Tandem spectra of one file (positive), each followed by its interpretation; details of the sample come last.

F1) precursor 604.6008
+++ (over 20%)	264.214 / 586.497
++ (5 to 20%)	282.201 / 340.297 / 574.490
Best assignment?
Best ion formula, uncertain: C40H78NO2+. This scan alone may not settle the call. Some main peaks are unassigned, so the spectrum may be mixed. Retention time: 24.4 min.

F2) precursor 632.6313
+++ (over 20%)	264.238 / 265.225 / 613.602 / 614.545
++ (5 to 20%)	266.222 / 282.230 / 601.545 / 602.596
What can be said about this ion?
Composition C42H82NO2+; not identified further. This scan alone may not settle the call. Some main peaks are unassigned, so the spectrum may be mixed. Retention time: 24.3 min.

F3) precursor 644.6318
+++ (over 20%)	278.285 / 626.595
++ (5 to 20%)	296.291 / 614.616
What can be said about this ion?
Composition C43H82NO2+; not identified further. This scan alone may not settle the call. Retention time: 24.7 min.

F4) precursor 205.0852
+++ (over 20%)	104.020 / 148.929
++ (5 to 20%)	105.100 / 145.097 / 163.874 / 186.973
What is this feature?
Best ion formula, uncertain: C12H13O3+. This scan alone may not settle the call. Some main peaks are unassigned, so the spectrum may be mixed. Retention time: 24.9 min.

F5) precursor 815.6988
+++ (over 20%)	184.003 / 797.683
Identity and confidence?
Best ion formula, uncertain: C47H96N2O6P+. This scan alone may not settle the call. Retention time: 24.7 min.

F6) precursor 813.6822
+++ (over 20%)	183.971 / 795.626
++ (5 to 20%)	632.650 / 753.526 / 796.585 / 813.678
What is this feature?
Best ion formula, uncertain: C47H94N2O6P+. This scan alone may not settle the call. Some main peaks are unassigned, so the spectrum may be mixed. Retention time: 24.1 min.

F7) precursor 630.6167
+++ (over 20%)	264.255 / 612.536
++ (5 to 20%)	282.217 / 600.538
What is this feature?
Composition C42H80NO2+; not identified further. This scan alone may not settle the call. Some main peaks are unassigned, so the spectrum may be mixed. Retention time: 24.3 min.

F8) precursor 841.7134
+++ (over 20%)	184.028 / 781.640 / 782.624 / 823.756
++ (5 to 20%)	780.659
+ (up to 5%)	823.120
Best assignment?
Best ion formula, uncertain: C49H98N2O6P+. This scan alone may not settle the call. Retention time: 24.3 min.

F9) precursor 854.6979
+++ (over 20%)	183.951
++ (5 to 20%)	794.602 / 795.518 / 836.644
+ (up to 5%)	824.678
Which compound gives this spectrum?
Best ion formula, uncertain: C50H97NO7P+. This scan alone may not settle the call. Some main peaks are unassigned, so the spectrum may be mixed. Retention time: 24.1 min.

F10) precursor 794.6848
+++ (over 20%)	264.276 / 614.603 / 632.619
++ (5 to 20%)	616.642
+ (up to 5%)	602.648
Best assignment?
Composition C48H92NO7+; not identified further. This scan alone may not settle the call. Retention time: 24.4 min.

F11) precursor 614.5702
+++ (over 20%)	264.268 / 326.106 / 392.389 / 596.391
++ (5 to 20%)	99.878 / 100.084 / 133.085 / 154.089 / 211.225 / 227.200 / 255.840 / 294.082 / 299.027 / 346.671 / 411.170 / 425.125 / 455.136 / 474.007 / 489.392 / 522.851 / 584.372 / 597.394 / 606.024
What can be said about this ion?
Best ion formula, uncertain: C37H76NO5+. This scan alone may not settle the call. Retention time: 24.1 min.

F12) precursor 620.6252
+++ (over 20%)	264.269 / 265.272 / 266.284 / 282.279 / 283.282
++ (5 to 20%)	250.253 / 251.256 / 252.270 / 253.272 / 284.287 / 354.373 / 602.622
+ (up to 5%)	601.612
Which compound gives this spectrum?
Best ion formula, uncertain: C41H80NO2+. The selected precursor is its M+2 isotope peak. Retention time: 24.9 min.

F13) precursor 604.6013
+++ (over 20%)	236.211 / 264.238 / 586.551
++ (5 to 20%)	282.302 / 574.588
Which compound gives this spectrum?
Composition C40H78NO2+; not identified further. This scan alone may not settle the call. Some main peaks are unassigned, so the spectrum may be mixed. Retention time: 24.6 min.

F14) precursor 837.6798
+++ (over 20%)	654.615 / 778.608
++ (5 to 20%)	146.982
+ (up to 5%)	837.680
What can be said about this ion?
Probably SM 42:1;O2, C47H95N2O6P, as [M+Na]+. Confidence 0.83. Retention time: 24.1 min.
Fragment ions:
- 146.982 = C2H5NaO4P+
- 778.608 = C44H86NNaO6P+ (loss of C3H9N)
- 837.680 = precursor

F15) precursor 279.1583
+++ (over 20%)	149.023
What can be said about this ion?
C16H23O4+; most likely C16H22O4 as [M+H]+. No structure assigned. Class: Benzene and substituted derivatives. Confidence 0.77. Retention time: 24.8 min.
Ranked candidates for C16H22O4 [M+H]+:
- Dibutyl phthalate, CCCCOC(=O)c1ccccc1C(=O)OCCCC (27%)
- Diisobutyl phthalate, CC(C)COC(=O)c1ccccc1C(=O)OCC(C)C (7%)
- Octyl hydrogen phthalate, CCCCCCCCOC(=O)c1ccccc1C(=O)O (6%)
- not listed (60%)
Fragment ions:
- 149.023 = C8H5O3+ (loss of C8H18O)

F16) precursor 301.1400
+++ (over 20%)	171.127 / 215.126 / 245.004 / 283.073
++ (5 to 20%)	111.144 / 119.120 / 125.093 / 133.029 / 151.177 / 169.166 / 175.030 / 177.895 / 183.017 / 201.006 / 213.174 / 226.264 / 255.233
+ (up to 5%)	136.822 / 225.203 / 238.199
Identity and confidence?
Best ion formula, uncertain: C16H22NaO4+. This scan alone may not settle the call. Retention time: 24.8 min.

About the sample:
Sample origin: Homo sapiens
Instrument: LTQ Velos ETD
This injection: method: LC-MS/MS lipidomics positive mode; material: blood plasma; clinical group: undiagnosed disease network participant (proband or relative)
Project: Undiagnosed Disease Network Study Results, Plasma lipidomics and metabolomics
